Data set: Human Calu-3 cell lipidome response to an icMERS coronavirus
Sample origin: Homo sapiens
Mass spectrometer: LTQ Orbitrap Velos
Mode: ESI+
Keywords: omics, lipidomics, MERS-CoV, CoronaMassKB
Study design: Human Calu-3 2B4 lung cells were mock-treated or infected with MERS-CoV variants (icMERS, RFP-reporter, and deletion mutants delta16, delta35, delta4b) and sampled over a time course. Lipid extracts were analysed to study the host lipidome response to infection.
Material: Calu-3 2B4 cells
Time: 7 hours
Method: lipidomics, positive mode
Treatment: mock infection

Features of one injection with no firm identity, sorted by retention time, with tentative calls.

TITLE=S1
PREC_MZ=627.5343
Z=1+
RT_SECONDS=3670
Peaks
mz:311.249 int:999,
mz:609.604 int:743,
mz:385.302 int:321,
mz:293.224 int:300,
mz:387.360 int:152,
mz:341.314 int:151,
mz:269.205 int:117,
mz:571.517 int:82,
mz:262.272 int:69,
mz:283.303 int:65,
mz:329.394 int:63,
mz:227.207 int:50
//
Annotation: Ion formula C41H71O4+; adduct and structure open. This scan alone may not settle the call. Much of the strong signal is not assigned to this ion.

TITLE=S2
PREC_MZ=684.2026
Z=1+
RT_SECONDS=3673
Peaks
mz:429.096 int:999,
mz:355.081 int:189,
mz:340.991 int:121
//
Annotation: Likely siloxane background ion. This scan alone may not settle the call.

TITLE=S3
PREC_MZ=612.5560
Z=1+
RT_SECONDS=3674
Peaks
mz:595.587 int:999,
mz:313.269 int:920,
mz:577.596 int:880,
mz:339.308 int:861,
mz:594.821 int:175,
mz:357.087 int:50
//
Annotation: Best ion formula, uncertain: C37H74NO5+. Much of the strong signal is not assigned to this ion.

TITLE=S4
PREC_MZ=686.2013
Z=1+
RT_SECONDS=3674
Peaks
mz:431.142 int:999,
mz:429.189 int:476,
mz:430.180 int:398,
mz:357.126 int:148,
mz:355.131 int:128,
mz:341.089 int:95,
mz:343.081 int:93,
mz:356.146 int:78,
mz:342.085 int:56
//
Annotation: Likely siloxane background ion. This scan alone may not settle the call.

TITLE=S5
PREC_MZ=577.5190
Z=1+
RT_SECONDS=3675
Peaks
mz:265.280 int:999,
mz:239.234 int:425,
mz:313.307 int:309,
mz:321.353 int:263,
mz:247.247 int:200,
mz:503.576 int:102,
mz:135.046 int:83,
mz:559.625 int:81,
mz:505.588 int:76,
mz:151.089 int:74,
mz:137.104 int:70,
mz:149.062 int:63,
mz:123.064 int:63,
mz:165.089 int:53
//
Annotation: Best ion formula, uncertain: C37H69O4+.

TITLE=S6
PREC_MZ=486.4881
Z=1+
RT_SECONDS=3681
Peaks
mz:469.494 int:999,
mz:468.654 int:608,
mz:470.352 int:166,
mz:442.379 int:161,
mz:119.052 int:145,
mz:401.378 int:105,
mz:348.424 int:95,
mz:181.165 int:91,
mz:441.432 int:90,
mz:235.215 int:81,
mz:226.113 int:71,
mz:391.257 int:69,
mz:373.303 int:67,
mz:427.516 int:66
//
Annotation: Best ion formula, uncertain: C30H64NO3+.

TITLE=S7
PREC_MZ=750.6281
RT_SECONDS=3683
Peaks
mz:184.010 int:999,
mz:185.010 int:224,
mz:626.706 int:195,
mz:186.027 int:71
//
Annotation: Best ion formula, uncertain: C42H87NO7P+. What was isolated is the M+2 isotope of that ion.

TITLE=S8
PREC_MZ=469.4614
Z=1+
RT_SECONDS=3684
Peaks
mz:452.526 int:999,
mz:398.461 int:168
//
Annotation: Best ion formula, uncertain: C30H61O3+. This scan alone may not settle the call. Much of the strong signal is not assigned to this ion.

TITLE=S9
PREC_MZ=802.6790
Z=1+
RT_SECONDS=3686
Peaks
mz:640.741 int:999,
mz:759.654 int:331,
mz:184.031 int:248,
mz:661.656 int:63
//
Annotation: Ion formula C46H92NO9+; adduct and structure open. This scan alone may not settle the call. Much of the strong signal is not assigned to this ion.

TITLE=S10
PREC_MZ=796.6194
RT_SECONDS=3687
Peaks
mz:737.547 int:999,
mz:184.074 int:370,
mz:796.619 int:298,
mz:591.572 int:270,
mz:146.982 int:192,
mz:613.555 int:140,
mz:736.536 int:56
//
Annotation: Best ion formula, uncertain: C44H88NNaO7P+. Likely class: Glycerophospholipids.
Peaks:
796.619 C44H88NNaO7P+ (precursor)
737.547 C41H79NaO7P+
591.572 C39H75O3+
146.982 C2H5NaO4P+

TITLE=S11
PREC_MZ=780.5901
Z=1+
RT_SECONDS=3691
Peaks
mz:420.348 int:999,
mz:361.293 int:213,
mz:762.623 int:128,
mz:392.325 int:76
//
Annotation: Ion formula C45H83NO7P+; adduct and structure open. Likely class: Glycerophospholipids. This scan alone may not settle the call.
Peaks:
420.348 C26H46NO3+

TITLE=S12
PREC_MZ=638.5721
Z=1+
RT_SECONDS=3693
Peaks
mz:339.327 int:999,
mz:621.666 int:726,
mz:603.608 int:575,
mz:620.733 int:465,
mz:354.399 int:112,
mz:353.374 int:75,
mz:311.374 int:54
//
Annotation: Ion formula C39H76NO5+; adduct and structure open. This scan alone may not settle the call. Much of the strong signal is not assigned to this ion.

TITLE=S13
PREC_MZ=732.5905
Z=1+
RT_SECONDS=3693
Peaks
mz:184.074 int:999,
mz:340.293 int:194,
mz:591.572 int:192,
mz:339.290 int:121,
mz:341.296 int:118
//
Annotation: Best ion formula, uncertain: C41H83NO7P+. Likely class: Glycerophospholipids.
Peaks:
591.572 C39H75O3+
339.290 C21H39O3+
184.074 C5H15NO4P+

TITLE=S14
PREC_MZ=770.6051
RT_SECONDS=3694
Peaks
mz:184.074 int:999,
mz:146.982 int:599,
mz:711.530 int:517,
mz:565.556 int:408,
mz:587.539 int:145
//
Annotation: Best ion formula, uncertain: C42H86NNaO7P+. Likely class: Glycerophospholipids.
Peaks:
711.530 C39H77NaO7P+
565.556 C37H73O3+
146.982 C2H5NaO4P+

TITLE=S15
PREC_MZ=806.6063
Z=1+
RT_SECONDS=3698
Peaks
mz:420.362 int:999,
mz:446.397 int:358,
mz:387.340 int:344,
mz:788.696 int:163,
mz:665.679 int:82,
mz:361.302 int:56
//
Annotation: Best ion formula, uncertain: C47H85NO7P+. This scan alone may not settle the call.

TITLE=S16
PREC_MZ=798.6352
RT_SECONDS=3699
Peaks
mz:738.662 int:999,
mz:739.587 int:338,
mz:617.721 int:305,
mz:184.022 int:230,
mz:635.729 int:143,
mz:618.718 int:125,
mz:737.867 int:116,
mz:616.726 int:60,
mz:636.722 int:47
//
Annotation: Best ion formula, uncertain: C46H89NO7P+. This scan alone may not settle the call.

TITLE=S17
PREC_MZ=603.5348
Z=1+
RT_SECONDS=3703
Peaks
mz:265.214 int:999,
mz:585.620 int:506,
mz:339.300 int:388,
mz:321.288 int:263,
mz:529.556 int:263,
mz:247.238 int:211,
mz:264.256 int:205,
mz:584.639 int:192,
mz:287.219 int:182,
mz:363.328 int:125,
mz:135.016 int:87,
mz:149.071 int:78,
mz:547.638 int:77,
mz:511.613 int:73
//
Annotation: Ion formula C39H71O4+; adduct and structure open. This scan alone may not settle the call.

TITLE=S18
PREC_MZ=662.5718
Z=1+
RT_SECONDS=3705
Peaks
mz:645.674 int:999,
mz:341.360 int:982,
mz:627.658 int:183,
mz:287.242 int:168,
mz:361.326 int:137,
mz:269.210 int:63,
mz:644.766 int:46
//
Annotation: Best ion formula, uncertain: C41H76NO5+. This scan alone may not settle the call. Much of the strong signal is not assigned to this ion.

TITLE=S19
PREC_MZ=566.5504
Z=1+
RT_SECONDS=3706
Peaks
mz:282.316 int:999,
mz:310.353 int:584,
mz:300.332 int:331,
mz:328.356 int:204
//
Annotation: Ion formula C36H72NO3+; adduct and structure open. This scan alone may not settle the call.

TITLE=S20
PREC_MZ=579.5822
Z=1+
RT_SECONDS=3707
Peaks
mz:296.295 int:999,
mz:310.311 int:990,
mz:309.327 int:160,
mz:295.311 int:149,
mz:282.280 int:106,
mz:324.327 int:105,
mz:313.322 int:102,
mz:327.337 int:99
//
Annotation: [M+H]+ of C37H74N2O2; probably N-[2-(heptadecanoylamino)ethyl]octadecanamide, CCCCCCCCCCCCCCCCCC(=O)NCCNC(=O)CCCCCCCCCCCCCCCC or a near isomer. Likely class: Fatty Acyls.
Possible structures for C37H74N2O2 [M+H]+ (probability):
0.74 N-[2-(heptadecanoylamino)ethyl]octadecanamide, CCCCCCCCCCCCCCCCCC(=O)NCCNC(=O)CCCCCCCCCCCCCCCC
0.26 something else
Peaks:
327.337 C20H43N2O+
324.327 C21H42NO+
313.322 C19H41N2O+
310.311 C20H40NO+
309.327 C20H41N2+
296.295 C19H38NO+
295.311 C19H39N2+
282.280 C18H36NO+

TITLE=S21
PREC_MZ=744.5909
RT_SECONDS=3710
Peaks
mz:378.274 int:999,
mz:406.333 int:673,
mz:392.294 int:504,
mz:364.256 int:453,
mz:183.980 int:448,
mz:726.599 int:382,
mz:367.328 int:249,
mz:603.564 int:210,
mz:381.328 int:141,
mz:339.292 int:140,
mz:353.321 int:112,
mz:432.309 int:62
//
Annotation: Best ion formula, uncertain: C42H83NO7P+. This scan alone may not settle the call.
Peaks:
406.333 C25H44NO3+
353.321 C26H41+
339.292 C24H37N+•

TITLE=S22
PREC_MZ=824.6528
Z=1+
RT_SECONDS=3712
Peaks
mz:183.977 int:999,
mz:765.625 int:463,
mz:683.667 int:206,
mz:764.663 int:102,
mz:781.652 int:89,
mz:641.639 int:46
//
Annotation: Best ion formula, uncertain: C48H91NO7P+. This scan alone may not settle the call.

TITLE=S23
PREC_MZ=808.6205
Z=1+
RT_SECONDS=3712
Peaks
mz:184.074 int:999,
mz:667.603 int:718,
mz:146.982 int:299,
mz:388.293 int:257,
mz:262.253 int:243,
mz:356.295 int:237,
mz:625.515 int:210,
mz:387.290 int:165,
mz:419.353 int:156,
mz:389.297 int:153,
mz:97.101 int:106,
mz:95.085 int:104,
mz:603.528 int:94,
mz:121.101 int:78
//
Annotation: Best ion formula, uncertain: C47H87NO7P+. Likely class: Glycerophospholipids.
Peaks:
667.603 C45H79O3+
419.353 C27H47O3+
387.290 C25H39O3+
356.295 C24H38NO+
262.253 C18H32N+
184.074 C5H15NO4P+
121.101 C9H13+
97.101 C7H13+
95.085 C7H11+

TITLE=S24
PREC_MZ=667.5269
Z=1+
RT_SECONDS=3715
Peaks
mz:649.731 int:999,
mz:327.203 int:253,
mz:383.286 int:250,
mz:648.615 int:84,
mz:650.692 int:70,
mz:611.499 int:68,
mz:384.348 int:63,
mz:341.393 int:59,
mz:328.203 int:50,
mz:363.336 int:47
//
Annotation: Ion formula C41H72NaO5+; adduct and structure open. This scan alone may not settle the call.

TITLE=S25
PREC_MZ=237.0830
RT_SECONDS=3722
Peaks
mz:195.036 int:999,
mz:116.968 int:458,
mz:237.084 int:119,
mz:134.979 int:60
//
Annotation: Reads as calcium adduct ion (CaC8H21O3S+).

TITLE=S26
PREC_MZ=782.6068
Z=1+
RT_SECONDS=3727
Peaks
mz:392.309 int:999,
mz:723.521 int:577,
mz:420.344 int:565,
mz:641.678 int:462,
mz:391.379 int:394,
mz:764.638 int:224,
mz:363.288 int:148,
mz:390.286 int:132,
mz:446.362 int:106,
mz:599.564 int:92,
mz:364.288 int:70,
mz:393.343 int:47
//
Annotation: Best ion formula, uncertain: C45H85NO7P+.

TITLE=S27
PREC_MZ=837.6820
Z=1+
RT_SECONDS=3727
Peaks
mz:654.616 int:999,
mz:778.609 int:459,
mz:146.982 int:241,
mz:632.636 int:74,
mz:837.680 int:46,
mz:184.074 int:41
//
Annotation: Likely the lipid SM 42:1;O2 (C47H95N2O6P, [M+Na]+).
Peaks:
837.680 C47H95N2NaO6P+ (precursor)
778.609 C44H86NNaO6P+
654.616 C42H81NNaO2+
632.636 C42H82NO2+
146.982 C2H5NaO4P+

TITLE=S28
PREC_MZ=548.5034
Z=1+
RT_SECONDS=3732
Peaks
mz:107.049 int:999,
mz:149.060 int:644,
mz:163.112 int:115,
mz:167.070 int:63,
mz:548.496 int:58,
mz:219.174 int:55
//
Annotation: [M+NH4]+ of C35H62O3; probably Irganox 1076, CCCCCCCCCCCCCCCCCCOC(=O)CCc1cc(C(C)(C)C)c(O)c(C(C)(C)C)c1 or a near isomer. Likely class: Fatty Acyls.
Possible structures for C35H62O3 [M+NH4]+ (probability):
0.81 Irganox 1076, CCCCCCCCCCCCCCCCCCOC(=O)CCc1cc(C(C)(C)C)c(O)c(C(C)(C)C)c1
0.19 something else
Peaks:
219.174 C15H23O+
167.070 C9H11O3+
163.112 C11H15O+
149.060 C9H9O2+
107.049 C7H7O+

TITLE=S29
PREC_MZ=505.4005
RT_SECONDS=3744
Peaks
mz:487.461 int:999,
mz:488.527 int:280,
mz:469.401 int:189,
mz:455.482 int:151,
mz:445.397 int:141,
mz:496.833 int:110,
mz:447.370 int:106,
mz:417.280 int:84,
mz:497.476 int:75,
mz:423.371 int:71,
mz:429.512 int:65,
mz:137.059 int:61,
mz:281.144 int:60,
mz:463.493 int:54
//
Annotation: Best ion formula, uncertain: C30H53N2O4+. This scan alone may not settle the call.
